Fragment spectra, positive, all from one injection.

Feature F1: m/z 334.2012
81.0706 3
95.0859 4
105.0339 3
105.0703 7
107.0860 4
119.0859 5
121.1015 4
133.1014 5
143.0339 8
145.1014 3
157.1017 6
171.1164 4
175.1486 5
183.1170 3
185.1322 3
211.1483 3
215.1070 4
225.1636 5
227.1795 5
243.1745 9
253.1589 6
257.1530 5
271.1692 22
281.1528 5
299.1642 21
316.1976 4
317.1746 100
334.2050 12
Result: Ion C19H28NO4+, likely [M+NH4]+ of C19H24O4; structure open. Retention time: 569 s.

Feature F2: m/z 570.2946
81.0705 51 C6H9+
83.0861 13 C6H11+
91.0547 13 C7H7+
93.0705 19 C7H9+
95.0497 10 C6H7O+
95.0861 60 C7H11+
97.0652 15 C6H9O+
104.1075 16
105.0703 15 C8H9+
107.0861 26 C8H11+
109.0653 10 C7H9O+
109.1017 31 C8H13+
119.0856 21 C9H11+
121.1013 33
123.1170 22 C9H15+
133.1015 34
135.1169 31 C10H15+
137.1325 21 C10H17+
143.0858 11 C11H11+
147.1170 21 C11H15+
151.1484 17 C11H19+
159.1170 10 C12H15+
161.1323 27 C12H17+
175.1484 12 C13H19+
184.0736 25 C9H12O4+•
217.1953 100 C16H25+
235.2058 92 C16H27O+
309.2433 31 C19H33O3+
Result: Ion C25H48NO11S+, likely [M+NH4]+ of C25H44O11S; structure open. Retention time: 572 s.

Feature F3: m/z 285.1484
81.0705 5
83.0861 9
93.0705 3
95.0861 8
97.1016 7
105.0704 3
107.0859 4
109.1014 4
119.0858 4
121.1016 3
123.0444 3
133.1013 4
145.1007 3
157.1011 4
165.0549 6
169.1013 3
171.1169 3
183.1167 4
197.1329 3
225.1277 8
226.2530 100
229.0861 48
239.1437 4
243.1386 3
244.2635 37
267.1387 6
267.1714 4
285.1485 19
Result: Composition C18H21O3+; not identified further. Some main peaks are unassigned, so the spectrum may be mixed. Retention time: 575 s.

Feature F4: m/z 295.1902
81.0706 5 C6H9+
83.0861 11 C6H11+
85.0290 78 C4H5O2+
95.0861 5 C7H11+
101.0238 33 C4H5O3+
119.0857 7 C9H11+
121.1014 9
133.1013 13
137.0598 9 C8H9O2+
137.0960 5 C9H13O+
139.1118 24 C9H15O+
147.1167 7 C11H15+
161.0962 11 C11H13O+
165.0548 12 C9H9O3+
171.1168 7
175.1118 36 C12H15O+
179.1066 9 C11H15O2+
193.1223 28 C12H17O2+
195.1745 5 C13H23O+
203.1065 15
211.1117 10 C15H15O+
221.1172 100 C13H17O3+
239.1060 14
239.1279 21 C13H19O4+
249.1852 5 C16H25O2+
253.1220 5
253.1584 9
295.1929 13 C17H27O4+ precursor
Result: Ion C17H27O4+, likely [M+H]+ of C17H26O4; structure open. Retention time: 575 s.

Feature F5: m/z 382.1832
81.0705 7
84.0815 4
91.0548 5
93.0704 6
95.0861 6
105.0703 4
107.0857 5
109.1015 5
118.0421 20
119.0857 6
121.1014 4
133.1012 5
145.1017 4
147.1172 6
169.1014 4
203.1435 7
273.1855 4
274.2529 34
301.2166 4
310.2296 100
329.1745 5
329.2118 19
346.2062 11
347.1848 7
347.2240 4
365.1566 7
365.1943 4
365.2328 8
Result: Small ions: 147.1172 C11H15+, 119.0857 C9H11+, 95.0861 C7H11+, 93.0704 C7H9+, 91.0548 C7H7+, 81.0705 C6H9+. Retention time: 576 s.

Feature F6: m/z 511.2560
81.0706 100 C6H9+
83.0861 38 C6H11+
91.0549 55 C7H7+
93.0706 59 C7H9+
95.0497 55 C6H7O+
95.0863 71 C7H11+
105.0704 58 C8H9+
107.0861 55 C8H11+
109.0293 37 C6H5O2+
109.0653 59 C7H9O+
109.1018 78 C8H13+
111.0443 70 C6H7O2+
119.0859 58 C9H11+
121.1017 54
123.0809 44 C8H11O+
133.1016 54
135.0807 44 C9H11O+
137.0963 37 C9H13O+
143.0860 43 C11H11+
145.1015 49
147.0805 43 C10H11O+
147.1167 37 C11H15+
149.0965 52 C10H13O+
151.0757 36 C9H11O2+
157.1012 47 C12H13+
159.1170 51 C12H15+
163.1122 37 C11H15O+
173.0965 49 C12H13O+
Result: Tentatively the lipid SQMG 14:0 (C23H44O11S, [M+H-H2O]+). A better scan would help confirm this. Retention time: 576 s.

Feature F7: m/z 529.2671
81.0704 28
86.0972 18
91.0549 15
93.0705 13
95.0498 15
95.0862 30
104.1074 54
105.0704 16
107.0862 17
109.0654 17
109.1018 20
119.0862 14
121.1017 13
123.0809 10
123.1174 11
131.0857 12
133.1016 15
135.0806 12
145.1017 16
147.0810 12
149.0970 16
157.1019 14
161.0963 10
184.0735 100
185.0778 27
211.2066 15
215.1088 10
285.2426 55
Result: Small ions: 161.0963 C11H13O+, 157.1019 C12H13+, 149.0970 C10H13O+, 135.0806 C9H11O+, 131.0857 C10H11+, 123.1174 C9H15+, 123.0809 C8H11O+, 119.0862 C9H11+, 109.1018 C8H13+, 109.0654 C7H9O+, 107.0862 C8H11+, 105.0704 C8H9+, 104.1074 C5H14NO+, 95.0862 C7H11+, 95.0498 C6H7O+, 93.0705 C7H9+, 91.0549 C7H7+, 86.0972 C5H12N+, 81.0704 C6H9+. Often a marker: 104.1074 (choline); isomers are possible. Retention time: 576 s.

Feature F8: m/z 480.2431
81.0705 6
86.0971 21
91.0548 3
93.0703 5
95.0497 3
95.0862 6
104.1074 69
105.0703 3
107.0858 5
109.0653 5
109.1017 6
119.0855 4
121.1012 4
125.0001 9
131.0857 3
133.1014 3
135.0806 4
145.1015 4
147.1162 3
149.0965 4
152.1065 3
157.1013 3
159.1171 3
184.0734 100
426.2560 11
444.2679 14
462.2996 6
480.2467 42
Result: Mass differences fit HCl to 444.2679. Small ions: 109.1017 C8H13+, 109.0653 C7H9O+, 107.0858 C8H11+, 104.1074 C5H14NO+, 95.0862 C7H11+, 86.0971 C5H12N+, 81.0705 C6H9+. Often a marker: 104.1074 (choline); isomers are possible. Retention time: 577 s.

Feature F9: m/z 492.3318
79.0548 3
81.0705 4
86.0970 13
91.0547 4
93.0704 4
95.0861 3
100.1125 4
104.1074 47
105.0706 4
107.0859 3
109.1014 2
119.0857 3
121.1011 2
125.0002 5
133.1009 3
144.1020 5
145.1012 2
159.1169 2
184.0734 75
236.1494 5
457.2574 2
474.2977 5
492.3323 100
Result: Tentative formulas, best first: C28H46NO6+ (88% of fragment height). If C28H46NO6+: fragment formulas: 236.1494 C10H22NO5+, 144.1020 C7H14NO2+, 119.0857 C9H11+, 105.0706 C8H9+, 104.1074 C5H14NO+, 100.1125 C6H14N+, 93.0704 C7H9+, 91.0547 C7H7+, 86.0970 C5H12N+, 81.0705 C6H9+. Retention time: 578 s.

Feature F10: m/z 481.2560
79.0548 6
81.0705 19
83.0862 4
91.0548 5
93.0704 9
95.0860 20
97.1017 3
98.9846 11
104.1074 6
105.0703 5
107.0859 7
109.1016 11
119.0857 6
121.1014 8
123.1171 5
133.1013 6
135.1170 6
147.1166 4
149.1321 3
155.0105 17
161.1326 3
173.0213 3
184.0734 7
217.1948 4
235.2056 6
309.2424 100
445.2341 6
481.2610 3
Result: Composition C22H42O9P+; not identified further. Retention time: 579 s.

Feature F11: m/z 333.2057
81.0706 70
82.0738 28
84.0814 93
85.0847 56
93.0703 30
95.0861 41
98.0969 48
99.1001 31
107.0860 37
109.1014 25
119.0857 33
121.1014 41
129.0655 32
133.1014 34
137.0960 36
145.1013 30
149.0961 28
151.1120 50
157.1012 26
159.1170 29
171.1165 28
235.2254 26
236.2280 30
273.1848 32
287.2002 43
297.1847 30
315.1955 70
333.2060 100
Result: Mass differences fit H2O to 315.1955, 2 H2O to 297.1847, CH2O2 to 287.2002, C2H4O2 to 273.1848. Small ions: 159.1170 C12H15+, 151.1120 C10H15O+, 119.0857 C9H11+, 109.1014 C8H13+, 107.0860 C8H11+, 98.0969 C6H12N+, 95.0861 C7H11+, 93.0703 C7H9+, 84.0814 C5H10N+, 81.0706 C6H9+. Often a marker: 84.0814 (lysine or pipecolate immonium); isomers are possible. Retention time: 580 s.

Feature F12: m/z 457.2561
79.0548 5 C6H7+
81.0706 13 C6H9+
83.0861 4 C6H11+
85.1017 5 C6H13+
93.0704 5 C7H9+
95.0498 6 C6H7O+
95.0861 18 C7H11+
97.1016 4 C7H13+
105.0703 6 C8H9+
107.0860 8 C8H11+
109.0652 5 C7H9O+
109.1016 12 C8H13+
119.0857 7 C9H11+
121.0651 4 C8H9O+
121.1015 5
123.0806 4 C8H11O+
123.1170 6 C9H15+
131.0855 4 C10H11+
133.1013 6
145.1016 6
149.0964 5 C10H13O+
151.0754 7 C9H11O2+
159.1170 5 C12H15+
161.0965 5 C11H13O+
169.0859 6 C9H13O3+
171.1173 5 C13H15+
229.2167 5 C14H29O2+
285.2425 100 C17H33O3+
Result: Probably LPG 14:0, C20H41O9P, as [M+H]+. Retention time: 581 s.

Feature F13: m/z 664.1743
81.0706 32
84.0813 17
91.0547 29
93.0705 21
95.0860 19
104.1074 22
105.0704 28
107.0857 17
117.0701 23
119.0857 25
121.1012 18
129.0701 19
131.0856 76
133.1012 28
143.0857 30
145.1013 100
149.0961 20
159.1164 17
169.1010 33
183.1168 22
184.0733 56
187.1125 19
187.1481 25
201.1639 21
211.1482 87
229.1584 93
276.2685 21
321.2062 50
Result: Small ions: 143.0857 C11H11+, 131.0856 C10H11+, 129.0701 C10H9+, 119.0857 C9H11+, 117.0701 C9H9+, 107.0857 C8H11+, 105.0704 C8H9+, 104.1074 C5H14NO+, 95.0860 C7H11+, 93.0705 C7H9+, 91.0547 C7H7+, 84.0813 C5H10N+, 81.0706 C6H9+. Often a marker: 104.1074 (choline), 91.0547 (benzyl or tropylium), 84.0813 (lysine or pipecolate immonium); isomers are possible. Retention time: 584 s.

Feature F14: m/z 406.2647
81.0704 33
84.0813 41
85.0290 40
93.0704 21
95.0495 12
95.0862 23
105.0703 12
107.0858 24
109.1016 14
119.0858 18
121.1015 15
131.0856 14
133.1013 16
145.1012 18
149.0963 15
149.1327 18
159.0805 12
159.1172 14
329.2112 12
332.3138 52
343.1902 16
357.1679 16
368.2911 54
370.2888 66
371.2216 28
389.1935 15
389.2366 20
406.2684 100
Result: Mass differences fit HCl to 370.2888. Small ions: 159.1172 C12H15+, 159.0805 C11H11O+, 149.1327 C11H17+, 149.0963 C10H13O+, 131.0856 C10H11+, 119.0858 C9H11+, 109.1016 C8H13+, 107.0858 C8H11+, 105.0703 C8H9+, 95.0862 C7H11+, 95.0495 C6H7O+, 93.0704 C7H9+, 85.0290 C4H5O2+, 84.0813 C5H10N+, 81.0704 C6H9+. Often a marker: 84.0813 (lysine or pipecolate immonium); isomers are possible. Retention time: 585 s.

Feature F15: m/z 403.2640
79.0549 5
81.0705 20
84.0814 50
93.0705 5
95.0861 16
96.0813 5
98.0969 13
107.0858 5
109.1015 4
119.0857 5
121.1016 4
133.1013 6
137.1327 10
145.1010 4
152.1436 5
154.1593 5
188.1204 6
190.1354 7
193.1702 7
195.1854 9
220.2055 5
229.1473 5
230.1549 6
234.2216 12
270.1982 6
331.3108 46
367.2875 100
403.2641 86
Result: Mass differences fit HCl to 367.2875. Small ions: 154.1593 C10H20N+, 137.1327 C10H17+, 98.0969 C6H12N+, 96.0813 C6H10N+, 95.0861 C7H11+, 84.0814 C5H10N+, 81.0705 C6H9+. Often a marker: 84.0814 (lysine or pipecolate immonium); isomers are possible. Retention time: 585 s.

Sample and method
Source given for the study: environmental samples
Acquired on: Q Exactive
Preparation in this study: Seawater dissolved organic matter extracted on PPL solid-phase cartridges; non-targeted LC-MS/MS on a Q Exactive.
Extract: PPL solid-phase extraction
Setting: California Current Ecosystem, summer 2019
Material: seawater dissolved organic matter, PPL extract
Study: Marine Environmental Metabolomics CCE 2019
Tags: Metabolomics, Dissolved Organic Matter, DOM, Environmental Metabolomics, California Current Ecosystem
